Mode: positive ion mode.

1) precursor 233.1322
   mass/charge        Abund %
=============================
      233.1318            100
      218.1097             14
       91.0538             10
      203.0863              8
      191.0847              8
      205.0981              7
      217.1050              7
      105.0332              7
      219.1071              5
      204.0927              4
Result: Tentative composition C18H17+. It comes off at 239 s.

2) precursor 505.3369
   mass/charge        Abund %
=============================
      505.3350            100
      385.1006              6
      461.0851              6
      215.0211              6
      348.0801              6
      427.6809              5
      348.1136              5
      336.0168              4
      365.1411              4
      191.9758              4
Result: Tentative composition C24H50NaO9+. This ion alone may not settle the call. It comes off at 252 s.

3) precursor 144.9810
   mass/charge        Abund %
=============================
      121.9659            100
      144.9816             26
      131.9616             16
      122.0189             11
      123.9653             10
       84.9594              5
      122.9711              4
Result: Likely inorganic or metal-containing ion. It comes off at 240 s.

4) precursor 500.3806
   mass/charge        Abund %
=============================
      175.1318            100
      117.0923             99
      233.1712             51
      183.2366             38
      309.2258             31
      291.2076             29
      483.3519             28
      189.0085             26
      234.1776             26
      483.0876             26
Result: Tentatively PPG (8), CC(O)COC(C)COC(C)COC(C)COC(C)COC(C)COC(C)COC(C)CO (C24H50O9, [M+NH4]+). Some main peaks are unassigned, so the spectrum may be mixed. It comes off at 255 s.

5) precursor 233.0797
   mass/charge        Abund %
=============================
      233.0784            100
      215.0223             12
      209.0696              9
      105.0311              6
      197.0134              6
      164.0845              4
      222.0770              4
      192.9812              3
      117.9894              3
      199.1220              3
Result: Tentative composition C11H14NaO4+. This ion alone may not settle the call. It comes off at 204 s.

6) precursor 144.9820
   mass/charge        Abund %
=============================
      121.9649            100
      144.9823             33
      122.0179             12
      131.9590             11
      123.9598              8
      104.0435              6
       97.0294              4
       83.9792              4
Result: Likely inorganic or metal-containing ion. It comes off at 259 s.

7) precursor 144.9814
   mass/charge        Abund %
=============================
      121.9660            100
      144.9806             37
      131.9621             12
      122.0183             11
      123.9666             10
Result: Likely inorganic or metal-containing ion. It comes off at 246 s.

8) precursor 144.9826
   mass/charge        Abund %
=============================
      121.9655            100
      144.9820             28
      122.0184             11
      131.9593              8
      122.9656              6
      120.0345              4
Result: Likely inorganic or metal-containing ion. It comes off at 214 s.

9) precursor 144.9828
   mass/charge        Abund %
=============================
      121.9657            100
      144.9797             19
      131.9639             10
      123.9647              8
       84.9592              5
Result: Likely inorganic or metal-containing ion. It comes off at 254 s.

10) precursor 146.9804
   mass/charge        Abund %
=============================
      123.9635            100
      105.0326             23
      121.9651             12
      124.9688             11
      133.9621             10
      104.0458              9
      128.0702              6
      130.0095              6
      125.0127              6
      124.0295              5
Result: Likely inorganic or metal-containing ion. A better scan would help confirm this. It comes off at 265 s.

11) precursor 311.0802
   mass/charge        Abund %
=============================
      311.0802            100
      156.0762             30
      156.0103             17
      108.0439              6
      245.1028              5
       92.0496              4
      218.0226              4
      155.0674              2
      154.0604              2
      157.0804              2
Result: [M+H]+ of C12H14N4O4S, probably Sulfadimethoxine, COc1cc(NS(=O)(=O)c2ccc(N)cc2)nc(OC)n1. It comes off at 196 s.
Structure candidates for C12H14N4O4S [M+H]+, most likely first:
Sulfadimethoxine, COc1cc(NS(=O)(=O)c2ccc(N)cc2)nc(OC)n1, p=79%
sulphamoprine, COc1cc(OC)nc(NS(=O)(=O)c2ccc(N)cc2)n1, p=9%
Sulfadoxine, COc1ncnc(NS(=O)(=O)c2ccc(N)cc2)c1OC, p=5%
other, p=7%
Assigned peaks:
92.0496: C6H6N+ (piece *c1ccc(N)cc1)
108.0439: C6H6NO+
154.0604: C6H8N3O2+ (piece *Nc1cc(OC)nc(OC)n1)
156.0762: C6H10N3O2+ (piece *Nc1cc(OC)nc(OC)n1)
218.0226: C6H8N3O4S+ (piece *S(=O)(=O)Nc1cc(OC)nc(OC)n1)
245.1028: C12H13N4O2+
311.0802: precursor

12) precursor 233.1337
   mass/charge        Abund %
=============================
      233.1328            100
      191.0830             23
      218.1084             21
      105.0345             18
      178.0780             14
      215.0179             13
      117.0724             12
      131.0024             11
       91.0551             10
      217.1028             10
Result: Ion formula C18H17+; adduct and structure open. A better scan would help confirm this. It comes off at 237 s.

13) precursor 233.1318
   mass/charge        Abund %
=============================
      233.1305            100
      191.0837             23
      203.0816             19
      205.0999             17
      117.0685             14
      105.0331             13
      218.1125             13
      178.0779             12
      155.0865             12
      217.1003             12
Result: Ion formula C18H17+; adduct and structure open. A better scan would help confirm this. It comes off at 238 s.

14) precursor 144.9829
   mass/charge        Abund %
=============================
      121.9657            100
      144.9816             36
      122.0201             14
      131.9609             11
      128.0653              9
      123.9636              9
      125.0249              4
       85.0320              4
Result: Likely inorganic or metal-containing ion. It comes off at 219 s.

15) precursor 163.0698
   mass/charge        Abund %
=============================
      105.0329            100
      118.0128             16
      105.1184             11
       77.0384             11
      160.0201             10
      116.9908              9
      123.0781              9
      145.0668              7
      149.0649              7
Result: Neutral losses: C2H7N to 118.0128. No confident formula. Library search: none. It comes off at 195 s.

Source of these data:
Acquired on: impact
Run type: standard
Method: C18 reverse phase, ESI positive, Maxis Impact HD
Study: Malawi Legume Study
Keywords: Stool, metabolomics
MassIVE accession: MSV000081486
